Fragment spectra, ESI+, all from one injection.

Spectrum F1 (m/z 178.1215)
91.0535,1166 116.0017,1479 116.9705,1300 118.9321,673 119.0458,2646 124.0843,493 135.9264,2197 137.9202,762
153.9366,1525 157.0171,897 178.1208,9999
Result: Best ion formula, uncertain: C11H16NO+. This scan alone may not settle the call. Eluted at 600 s.

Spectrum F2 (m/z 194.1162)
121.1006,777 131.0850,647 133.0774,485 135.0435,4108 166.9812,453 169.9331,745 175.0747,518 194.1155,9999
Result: Best ion formula, uncertain: C11H16NO2+. (p = 0.71). Eluted at 601 s.
Assigned peaks: 121.1006 C9H13+ (loss of C2H3NO2) | 131.0850 C10H11+ (loss of CH5NO2) | 135.0435 C8H7O2+ (loss of C3H9N) | 194.1155 C11H16NO2+ precursor

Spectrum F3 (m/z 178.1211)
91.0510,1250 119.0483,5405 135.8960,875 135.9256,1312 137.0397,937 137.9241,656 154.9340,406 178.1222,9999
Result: Best ion formula, uncertain: C11H16NO+. This scan alone may not settle the call. (p = 0.65). Eluted at 602 s.
Assigned peaks: 119.0483 C8H7O+ (loss of C3H9N) | 178.1222 C11H16NO+ precursor

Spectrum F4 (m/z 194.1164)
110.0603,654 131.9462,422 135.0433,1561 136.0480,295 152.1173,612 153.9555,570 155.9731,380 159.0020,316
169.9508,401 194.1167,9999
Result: Best ion formula, uncertain: C11H16NO2+. Eluted at 603 s.

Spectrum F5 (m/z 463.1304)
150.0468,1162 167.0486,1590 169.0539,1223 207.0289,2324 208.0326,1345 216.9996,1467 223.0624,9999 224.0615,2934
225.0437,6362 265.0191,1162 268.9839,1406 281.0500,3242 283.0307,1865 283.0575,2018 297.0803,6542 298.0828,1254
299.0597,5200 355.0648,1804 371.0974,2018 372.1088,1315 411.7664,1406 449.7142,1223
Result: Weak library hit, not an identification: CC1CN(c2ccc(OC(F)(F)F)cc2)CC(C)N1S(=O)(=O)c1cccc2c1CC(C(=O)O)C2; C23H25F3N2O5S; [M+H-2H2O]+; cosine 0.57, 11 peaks. Eluted at 604 s.

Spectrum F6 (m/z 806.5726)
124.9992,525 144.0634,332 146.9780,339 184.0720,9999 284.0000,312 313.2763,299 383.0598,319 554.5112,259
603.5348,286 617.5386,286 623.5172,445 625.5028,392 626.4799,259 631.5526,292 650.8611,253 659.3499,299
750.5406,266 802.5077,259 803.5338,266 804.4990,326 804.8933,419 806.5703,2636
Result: Likely formula C46H80NO8P ([M+H]+, ion C46H81NO8P+). (p = 0.74). Eluted at 604 s.
Assigned peaks: 124.9992 C2H6O4P+ | 184.0720 C5H15NO4P+ | 806.5703 C46H81NO8P+ precursor

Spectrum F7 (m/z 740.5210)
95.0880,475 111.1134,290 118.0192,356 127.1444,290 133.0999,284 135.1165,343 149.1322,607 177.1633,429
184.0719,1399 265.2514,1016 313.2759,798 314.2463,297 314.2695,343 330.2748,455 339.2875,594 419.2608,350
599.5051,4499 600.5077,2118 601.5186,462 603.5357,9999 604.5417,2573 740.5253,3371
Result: Best ion formula, uncertain: C41H75NO8P+. (p = 0.84). Eluted at 611 s.
Assigned peaks: 149.1322 C11H17+ | 177.1633 C13H21+ | 184.0719 C5H15NO4P+ | 265.2514 C18H33O+ | 339.2875 C21H39O3+ | 601.5186 C39H69O4+ (loss of C2H6NO4P) | 603.5357 C39H71O4+ (loss of C2H4NO4P) | 740.5253 C41H75NO8P+ precursor

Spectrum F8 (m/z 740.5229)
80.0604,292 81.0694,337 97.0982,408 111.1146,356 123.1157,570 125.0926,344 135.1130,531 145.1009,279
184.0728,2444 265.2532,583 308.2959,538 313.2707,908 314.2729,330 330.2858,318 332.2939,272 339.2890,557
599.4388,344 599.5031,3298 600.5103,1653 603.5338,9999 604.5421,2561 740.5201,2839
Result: Best ion formula, uncertain: C41H75NO8P+. (p = 0.84). Eluted at 613 s.
Assigned peaks: 123.1157 C9H15+ | 184.0728 C5H15NO4P+ | 265.2532 C18H33O+ | 313.2707 C19H37O3+ | 339.2890 C21H39O3+ | 599.5031 C39H67O4+ (loss of C2H8NO4P) | 600.5103 C35H71NO4P+ (loss of C6H4O4) | 603.5338 C39H71O4+ (loss of C2H4NO4P) | 740.5201 C41H75NO8P+ precursor

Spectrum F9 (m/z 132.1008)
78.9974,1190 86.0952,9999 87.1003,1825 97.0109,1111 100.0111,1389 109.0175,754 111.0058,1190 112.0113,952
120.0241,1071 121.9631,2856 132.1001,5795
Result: Ion formula C6H14NO2+; adduct and structure open. This scan alone may not settle the call. Eluted at 614 s.

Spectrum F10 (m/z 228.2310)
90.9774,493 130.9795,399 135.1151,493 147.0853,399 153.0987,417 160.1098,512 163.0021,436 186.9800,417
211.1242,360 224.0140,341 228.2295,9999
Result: Best ion formula, uncertain: C14H30NO+. This scan alone may not settle the call. Eluted at 619 s.

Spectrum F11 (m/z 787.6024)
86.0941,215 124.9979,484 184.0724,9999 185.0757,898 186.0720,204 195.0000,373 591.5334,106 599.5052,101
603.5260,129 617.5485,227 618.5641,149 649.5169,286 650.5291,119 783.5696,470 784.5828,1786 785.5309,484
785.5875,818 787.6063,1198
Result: Ion formula C44H85NO8P+; adduct and structure open. What was isolated is the M+1 isotope of that ion. (p = 0.92). Eluted at 622 s.

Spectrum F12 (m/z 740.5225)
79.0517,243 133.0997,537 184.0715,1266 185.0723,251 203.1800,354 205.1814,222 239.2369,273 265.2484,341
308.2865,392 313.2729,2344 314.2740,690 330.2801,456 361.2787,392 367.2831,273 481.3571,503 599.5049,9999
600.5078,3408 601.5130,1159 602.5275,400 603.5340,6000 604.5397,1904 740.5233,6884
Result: Ion formula C41H75NO8P+; adduct and structure open. This scan alone may not settle the call. (p = 0.97). Eluted at 623 s.
Assigned peaks: 133.0997 C10H13+ | 184.0715 C5H15NO4P+ | 313.2729 C19H37O3+ | 599.5049 C39H67O4+ (loss of C2H8NO4P) | 603.5340 C39H71O4+ (loss of C2H4NO4P) | 740.5233 C41H75NO8P+ precursor

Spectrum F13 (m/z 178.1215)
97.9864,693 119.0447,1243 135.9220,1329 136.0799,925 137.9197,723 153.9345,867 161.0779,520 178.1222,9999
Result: Ion formula C11H16NO+; adduct and structure open. This scan alone may not settle the call. Eluted at 634 s.

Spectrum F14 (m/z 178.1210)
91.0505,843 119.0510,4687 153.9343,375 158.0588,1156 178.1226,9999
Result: Best ion formula, uncertain: C11H16NO+. This scan alone may not settle the call. Eluted at 636 s.

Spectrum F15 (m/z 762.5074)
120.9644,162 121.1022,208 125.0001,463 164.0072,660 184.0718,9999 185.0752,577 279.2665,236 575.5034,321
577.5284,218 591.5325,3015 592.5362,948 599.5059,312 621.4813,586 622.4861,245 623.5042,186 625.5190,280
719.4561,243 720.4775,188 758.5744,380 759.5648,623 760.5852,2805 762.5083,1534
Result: Best ion formula, uncertain: C41H74NNaO8P+. Another ion of the same compound would help confirm this. (p = 0.52). Eluted at 641 s.
Assigned peaks: 164.0072 C2H8NNaO4P+ | 621.4813 C39H66NaO4+ (loss of C2H8NO4P) | 762.5083 C41H74NNaO8P+ precursor

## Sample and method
Organism or sample type: Mus musculus
Instrument: Bruker impact HD (Q-TOF)
Time: embryonic day 15.5
Study: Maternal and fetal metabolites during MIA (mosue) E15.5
